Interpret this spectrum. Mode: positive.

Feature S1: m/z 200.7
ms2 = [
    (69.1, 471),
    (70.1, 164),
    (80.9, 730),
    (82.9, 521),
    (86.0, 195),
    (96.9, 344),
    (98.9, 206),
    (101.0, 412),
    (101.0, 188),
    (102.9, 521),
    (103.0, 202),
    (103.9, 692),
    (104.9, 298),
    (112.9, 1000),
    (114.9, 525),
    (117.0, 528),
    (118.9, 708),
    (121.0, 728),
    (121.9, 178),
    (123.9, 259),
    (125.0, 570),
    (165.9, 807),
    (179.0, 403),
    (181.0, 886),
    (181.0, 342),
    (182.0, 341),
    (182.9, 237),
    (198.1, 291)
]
Likely inorganic or metal-containing ion. A better scan would help confirm this. Confidence 0.78. Eluted at 159 s.

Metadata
Source: Brachypodium distachyon
MS platform: TripleTOF 6600
Preparation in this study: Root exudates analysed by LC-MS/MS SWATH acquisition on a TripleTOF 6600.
Method: LC-MS/MS SWATH, TripleTOF 6600
Material: root exudate
Study: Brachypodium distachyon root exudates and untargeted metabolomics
Keywords: Untargeted metabolomics
Accession: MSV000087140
